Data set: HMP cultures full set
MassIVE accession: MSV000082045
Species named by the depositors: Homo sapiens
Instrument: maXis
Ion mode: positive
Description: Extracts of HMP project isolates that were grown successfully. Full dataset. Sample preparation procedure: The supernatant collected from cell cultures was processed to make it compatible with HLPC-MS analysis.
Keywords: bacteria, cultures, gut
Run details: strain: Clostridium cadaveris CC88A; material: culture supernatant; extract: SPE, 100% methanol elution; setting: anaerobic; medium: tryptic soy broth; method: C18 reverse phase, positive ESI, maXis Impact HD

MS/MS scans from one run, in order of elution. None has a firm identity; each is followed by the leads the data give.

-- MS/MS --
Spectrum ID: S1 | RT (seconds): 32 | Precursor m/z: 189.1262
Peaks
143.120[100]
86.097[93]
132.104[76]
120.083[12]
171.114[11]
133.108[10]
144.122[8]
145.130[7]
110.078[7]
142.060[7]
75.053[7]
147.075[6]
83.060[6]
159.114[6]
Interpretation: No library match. No formula scored well. Neutral losses: CH2O2 to 143.120. Small ions: 86.097 C5H12N+. Possible markers: 86.097 (leucine or isoleucine immonium).

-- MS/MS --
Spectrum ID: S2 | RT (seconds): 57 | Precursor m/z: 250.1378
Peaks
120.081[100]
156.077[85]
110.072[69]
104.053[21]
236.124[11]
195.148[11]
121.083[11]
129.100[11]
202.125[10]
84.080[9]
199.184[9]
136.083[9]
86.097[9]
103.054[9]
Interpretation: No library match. No formula scored well. Small ions: 120.081 C8H10N+, 103.054 C8H7+, 84.080 C5H10N+. Possible markers: 120.081 (phenylalanine immonium).

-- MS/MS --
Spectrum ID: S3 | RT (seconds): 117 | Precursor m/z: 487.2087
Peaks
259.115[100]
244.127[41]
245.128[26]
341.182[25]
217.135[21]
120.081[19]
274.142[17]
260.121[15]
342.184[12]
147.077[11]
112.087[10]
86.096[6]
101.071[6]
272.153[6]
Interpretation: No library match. No formula scored well. Small ions: 120.081 C8H10N+, 101.071 C4H9N2O+, 86.096 C5H12N+. Possible markers: 120.081 (phenylalanine immonium).

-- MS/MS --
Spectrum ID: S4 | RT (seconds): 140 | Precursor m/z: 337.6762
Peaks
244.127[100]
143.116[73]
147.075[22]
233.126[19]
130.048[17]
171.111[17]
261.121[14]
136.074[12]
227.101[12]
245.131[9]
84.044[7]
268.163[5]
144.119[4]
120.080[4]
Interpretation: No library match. No formula scored well. Small ions: 84.044 C4H6NO+.

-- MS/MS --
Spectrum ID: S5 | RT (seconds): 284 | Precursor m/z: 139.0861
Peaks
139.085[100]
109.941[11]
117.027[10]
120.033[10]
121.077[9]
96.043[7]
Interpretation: The ion is C7H11N2O+. This scan alone may not settle the call.
